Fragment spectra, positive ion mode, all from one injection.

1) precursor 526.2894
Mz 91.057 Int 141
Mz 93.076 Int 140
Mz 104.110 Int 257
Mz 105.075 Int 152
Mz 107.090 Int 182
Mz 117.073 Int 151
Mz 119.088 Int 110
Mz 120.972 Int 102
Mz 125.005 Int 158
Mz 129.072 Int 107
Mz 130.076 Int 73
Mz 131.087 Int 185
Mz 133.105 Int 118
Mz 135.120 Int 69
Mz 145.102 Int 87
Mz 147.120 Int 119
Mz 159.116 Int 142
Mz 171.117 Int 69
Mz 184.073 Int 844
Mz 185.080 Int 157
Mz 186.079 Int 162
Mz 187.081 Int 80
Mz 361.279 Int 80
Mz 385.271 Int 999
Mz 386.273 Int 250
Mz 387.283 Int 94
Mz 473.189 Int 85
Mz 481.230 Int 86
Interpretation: Composition C27H45NO7P+; not identified further. Observed at 378 s.

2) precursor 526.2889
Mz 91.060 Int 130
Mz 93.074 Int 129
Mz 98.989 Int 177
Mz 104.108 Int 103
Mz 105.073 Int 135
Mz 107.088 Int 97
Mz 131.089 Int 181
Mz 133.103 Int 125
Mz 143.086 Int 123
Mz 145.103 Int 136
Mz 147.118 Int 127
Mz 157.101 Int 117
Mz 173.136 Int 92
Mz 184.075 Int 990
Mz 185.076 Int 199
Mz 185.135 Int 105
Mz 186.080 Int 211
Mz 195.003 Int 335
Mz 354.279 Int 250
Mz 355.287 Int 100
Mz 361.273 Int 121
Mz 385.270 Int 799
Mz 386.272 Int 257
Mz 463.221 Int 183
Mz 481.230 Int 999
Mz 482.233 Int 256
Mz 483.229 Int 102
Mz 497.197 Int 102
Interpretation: Composition C27H45NO7P+; not identified further. This scan alone may not settle the call. Observed at 381 s.

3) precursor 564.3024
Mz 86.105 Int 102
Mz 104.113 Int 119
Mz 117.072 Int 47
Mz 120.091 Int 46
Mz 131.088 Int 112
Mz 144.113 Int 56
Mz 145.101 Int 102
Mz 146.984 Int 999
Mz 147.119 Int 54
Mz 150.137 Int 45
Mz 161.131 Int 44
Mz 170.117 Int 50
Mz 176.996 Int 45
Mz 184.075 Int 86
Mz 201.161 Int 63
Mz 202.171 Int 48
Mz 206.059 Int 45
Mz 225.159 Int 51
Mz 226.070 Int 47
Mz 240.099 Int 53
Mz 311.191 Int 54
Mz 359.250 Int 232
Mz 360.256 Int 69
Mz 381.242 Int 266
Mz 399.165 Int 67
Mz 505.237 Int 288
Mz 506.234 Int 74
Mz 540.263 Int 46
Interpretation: Likely the lipid LPC 20:5 (C28H48NO7P, [M+Na]+). Observed at 362 s.
Peaks: 145.101: C11H13+; 146.984: C4H4O4P+; 170.117: C9H16NO2+; 206.059: C14H8NO+; 381.242: C25H33O3+

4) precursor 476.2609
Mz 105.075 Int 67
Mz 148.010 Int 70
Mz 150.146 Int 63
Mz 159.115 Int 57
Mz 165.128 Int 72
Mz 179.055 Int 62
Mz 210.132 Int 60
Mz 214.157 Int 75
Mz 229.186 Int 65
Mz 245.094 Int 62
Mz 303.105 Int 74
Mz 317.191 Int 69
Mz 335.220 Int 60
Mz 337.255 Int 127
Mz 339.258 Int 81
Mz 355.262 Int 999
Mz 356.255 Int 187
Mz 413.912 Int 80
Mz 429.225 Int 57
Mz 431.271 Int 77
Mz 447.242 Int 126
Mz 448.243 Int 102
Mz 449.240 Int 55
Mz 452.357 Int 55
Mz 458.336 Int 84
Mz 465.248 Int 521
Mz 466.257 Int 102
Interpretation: Tentative composition C26H38NO7+. Observed at 328 s.

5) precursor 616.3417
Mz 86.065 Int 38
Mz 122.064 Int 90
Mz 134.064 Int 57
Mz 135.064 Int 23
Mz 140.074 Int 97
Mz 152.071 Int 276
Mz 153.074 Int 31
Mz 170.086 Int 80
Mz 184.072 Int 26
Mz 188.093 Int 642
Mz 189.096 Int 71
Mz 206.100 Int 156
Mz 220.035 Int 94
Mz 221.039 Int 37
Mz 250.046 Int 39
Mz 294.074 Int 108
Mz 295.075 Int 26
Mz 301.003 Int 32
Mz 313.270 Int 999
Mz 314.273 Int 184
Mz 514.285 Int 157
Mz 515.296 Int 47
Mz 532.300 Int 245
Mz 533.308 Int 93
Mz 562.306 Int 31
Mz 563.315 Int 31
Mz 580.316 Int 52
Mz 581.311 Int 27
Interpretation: C27H55NO12P+; most likely C27H54NO12P as [M+H]+. No structure assigned. Observed at 382 s.

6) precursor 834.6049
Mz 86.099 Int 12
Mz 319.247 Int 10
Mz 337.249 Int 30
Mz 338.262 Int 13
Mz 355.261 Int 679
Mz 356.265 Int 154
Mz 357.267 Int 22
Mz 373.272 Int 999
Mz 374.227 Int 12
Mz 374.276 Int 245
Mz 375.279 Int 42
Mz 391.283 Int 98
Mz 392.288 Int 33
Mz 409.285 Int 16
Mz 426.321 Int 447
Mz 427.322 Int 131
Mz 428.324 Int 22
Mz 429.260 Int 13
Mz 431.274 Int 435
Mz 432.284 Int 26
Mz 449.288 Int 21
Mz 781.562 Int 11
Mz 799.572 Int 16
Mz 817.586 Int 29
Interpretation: Tentative composition C48H84NO10+. This ion alone may not settle the call. Observed at 324 s.

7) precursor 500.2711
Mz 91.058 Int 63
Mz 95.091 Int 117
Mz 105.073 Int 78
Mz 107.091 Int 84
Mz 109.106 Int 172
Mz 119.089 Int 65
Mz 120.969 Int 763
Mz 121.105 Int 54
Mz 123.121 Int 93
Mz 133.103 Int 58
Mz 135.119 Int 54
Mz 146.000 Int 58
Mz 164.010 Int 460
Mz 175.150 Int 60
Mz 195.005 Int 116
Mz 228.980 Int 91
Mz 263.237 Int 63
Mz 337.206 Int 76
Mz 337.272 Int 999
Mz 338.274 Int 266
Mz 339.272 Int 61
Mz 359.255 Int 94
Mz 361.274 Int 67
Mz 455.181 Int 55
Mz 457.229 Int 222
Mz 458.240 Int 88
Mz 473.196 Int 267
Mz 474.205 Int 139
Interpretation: Likely the lipid LPE 18:2 (C23H44NO7P, [M+Na]+). Observed at 375 s.
Peaks: 120.969: C2H2O4P+; 146.000: C4H5NO3P+; 263.237: C18H31O+; 337.272: C19H38NaO3+; 359.255: C21H36NaO3+

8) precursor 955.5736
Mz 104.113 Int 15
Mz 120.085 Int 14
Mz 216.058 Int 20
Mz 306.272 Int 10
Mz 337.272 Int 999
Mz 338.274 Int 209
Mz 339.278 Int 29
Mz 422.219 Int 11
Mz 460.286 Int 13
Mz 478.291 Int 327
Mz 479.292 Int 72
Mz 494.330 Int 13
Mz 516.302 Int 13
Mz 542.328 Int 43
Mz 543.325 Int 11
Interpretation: Tentative composition C46H89N2O14P2+. Observed at 375 s.

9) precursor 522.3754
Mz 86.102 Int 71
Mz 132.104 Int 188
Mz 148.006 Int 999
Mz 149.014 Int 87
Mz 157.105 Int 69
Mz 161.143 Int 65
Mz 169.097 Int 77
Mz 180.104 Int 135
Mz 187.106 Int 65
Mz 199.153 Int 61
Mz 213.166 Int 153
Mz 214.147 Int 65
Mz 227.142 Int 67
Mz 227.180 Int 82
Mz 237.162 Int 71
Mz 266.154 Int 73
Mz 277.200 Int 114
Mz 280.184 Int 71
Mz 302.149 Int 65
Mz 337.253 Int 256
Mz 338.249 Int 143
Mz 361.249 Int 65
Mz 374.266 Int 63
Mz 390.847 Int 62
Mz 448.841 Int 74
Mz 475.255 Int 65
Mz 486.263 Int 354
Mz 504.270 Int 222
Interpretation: Tentative composition C30H52NO6+. Some main peaks are unassigned, so the spectrum may be mixed. Observed at 339 s.

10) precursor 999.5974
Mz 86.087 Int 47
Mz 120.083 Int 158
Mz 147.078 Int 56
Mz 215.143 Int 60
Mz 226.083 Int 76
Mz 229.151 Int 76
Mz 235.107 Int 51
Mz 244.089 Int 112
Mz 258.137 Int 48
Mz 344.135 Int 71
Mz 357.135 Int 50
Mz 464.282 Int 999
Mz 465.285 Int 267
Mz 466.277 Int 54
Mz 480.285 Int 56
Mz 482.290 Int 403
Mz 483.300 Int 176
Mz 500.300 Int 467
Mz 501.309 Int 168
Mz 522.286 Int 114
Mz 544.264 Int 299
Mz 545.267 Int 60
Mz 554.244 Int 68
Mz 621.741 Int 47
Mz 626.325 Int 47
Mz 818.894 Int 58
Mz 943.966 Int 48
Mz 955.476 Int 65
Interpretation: Tentative composition C52H91N2O12S2+. Observed at 316 s.
Peaks: 215.143: C15H19O+; 244.089: C18H12O+•; 464.282: C26H42NO4S+; 466.277: C29H40NO2S+; 501.309: C23H49O9S+

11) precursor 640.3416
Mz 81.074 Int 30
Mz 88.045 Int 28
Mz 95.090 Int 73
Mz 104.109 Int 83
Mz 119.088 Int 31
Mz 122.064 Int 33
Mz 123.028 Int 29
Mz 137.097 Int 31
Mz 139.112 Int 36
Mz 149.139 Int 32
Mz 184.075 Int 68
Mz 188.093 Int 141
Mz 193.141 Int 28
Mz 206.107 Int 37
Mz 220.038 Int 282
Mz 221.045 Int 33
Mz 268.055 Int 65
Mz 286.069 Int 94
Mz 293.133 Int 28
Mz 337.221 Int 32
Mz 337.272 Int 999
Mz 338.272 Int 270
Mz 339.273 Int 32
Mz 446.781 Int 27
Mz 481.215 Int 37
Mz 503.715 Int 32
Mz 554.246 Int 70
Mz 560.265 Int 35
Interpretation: Composition C29H55NO12P+; not identified further. This scan alone may not settle the call. Observed at 364 s.

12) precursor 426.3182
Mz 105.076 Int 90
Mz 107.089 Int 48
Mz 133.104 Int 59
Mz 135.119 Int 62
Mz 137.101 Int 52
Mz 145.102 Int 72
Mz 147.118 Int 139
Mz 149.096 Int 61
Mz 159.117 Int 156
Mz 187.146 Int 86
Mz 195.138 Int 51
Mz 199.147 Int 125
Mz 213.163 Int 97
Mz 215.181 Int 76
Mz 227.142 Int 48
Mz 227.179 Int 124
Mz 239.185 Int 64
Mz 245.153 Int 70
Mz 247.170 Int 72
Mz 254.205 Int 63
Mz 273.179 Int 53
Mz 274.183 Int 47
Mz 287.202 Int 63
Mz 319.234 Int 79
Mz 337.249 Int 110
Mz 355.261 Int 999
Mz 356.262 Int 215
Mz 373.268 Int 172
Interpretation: Composition C24H44NO5+; not identified further. Observed at 321 s.

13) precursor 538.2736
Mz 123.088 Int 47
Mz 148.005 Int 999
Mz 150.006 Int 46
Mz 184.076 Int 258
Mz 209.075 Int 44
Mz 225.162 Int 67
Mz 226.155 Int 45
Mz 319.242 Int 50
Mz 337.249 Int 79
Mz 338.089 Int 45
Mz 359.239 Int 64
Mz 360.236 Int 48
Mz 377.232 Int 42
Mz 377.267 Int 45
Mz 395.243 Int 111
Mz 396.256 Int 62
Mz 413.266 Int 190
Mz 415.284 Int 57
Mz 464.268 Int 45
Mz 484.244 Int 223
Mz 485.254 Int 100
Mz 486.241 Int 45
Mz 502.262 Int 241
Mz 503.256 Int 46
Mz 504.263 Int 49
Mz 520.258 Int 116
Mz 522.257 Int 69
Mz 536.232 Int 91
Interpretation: Tentative composition C29H41NNaO7+. Observed at 345 s.

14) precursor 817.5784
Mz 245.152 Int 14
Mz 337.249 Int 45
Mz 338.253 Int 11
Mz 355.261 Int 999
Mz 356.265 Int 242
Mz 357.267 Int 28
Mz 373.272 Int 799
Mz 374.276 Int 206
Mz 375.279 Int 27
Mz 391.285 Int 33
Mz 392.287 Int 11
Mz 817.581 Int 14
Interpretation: Composition C48H81O10+; not identified further. This scan alone may not settle the call. Observed at 324 s.

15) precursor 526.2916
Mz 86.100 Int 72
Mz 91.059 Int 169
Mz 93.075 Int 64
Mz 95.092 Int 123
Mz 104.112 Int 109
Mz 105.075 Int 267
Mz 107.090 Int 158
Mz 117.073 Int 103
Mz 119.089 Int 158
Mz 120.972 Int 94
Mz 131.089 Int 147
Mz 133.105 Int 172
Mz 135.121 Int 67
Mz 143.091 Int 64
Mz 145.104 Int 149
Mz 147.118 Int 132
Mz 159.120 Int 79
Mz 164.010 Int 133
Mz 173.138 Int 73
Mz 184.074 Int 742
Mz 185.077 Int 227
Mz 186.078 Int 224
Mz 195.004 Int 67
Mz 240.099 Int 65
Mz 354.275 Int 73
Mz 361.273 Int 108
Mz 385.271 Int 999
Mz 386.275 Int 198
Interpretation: Composition C27H45NO7P+; not identified further. Observed at 377 s.

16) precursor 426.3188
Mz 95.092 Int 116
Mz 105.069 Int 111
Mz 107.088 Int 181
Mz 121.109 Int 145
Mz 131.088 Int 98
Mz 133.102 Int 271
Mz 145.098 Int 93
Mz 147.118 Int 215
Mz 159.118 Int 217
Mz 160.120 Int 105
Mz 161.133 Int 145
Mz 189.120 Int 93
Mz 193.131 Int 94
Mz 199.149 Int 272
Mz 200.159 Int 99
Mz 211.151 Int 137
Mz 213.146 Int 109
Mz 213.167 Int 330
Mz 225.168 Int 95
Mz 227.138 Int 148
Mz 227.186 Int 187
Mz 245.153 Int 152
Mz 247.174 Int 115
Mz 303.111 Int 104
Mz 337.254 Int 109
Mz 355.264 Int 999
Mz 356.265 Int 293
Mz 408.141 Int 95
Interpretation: [M+NH4]+ of C24H40O5; probably cholic acid, CC(CCC(=O)O)C1CCC2C3C(O)CC4CC(O)CCC4(C)C3CC(O)C12C or a near isomer. Observed at 329 s.

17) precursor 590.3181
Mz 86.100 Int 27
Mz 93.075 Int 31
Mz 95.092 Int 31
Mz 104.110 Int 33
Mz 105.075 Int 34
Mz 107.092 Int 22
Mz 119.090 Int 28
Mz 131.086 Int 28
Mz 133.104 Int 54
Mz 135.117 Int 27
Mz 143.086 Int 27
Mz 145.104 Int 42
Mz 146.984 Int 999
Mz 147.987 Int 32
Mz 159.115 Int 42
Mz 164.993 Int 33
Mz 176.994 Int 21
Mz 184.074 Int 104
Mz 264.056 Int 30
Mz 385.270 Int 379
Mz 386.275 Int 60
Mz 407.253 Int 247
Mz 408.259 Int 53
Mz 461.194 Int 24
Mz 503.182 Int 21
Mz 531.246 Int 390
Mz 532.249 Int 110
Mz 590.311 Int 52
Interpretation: Tentatively the lipid LPC 22:6 (C30H50NO7P, [M+Na]+). This scan alone may not settle the call. Observed at 379 s.
Peaks: 146.984: C4H4O4P+; 407.253: C18H41NaO6P+

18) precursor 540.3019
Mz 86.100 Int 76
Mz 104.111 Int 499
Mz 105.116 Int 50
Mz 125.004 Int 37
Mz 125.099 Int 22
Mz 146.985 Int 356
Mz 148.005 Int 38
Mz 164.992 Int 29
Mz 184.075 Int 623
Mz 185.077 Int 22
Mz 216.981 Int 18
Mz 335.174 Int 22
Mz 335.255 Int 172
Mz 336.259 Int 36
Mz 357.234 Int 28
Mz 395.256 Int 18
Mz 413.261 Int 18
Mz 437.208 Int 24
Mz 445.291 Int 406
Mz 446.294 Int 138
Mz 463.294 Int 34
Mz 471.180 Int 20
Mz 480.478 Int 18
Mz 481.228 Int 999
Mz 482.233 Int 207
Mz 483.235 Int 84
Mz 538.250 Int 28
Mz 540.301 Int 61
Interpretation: Tentative composition C26H48NNaO7P+. This scan alone may not settle the call. Observed at 365 s.

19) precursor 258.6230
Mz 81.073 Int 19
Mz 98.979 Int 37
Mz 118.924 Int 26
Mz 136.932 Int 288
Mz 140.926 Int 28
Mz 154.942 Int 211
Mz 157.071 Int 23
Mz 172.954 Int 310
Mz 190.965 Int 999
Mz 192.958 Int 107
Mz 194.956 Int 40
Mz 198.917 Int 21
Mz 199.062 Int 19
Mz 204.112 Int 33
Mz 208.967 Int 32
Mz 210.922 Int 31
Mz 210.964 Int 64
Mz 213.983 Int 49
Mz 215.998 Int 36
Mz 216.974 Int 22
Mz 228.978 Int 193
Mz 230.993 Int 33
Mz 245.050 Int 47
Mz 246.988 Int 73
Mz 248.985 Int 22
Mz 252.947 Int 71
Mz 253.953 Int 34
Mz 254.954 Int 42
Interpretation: Reads as inorganic or metal-containing ion. Observed at 374 s.

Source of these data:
Organism or sample type: Mus musculus
Mass spectrometer: maXis 4G
Treatment: PLT bile acid gavage
Material: duodenum
Extract: methanol-water (7:3)
Project: Bile acids gavage experiment
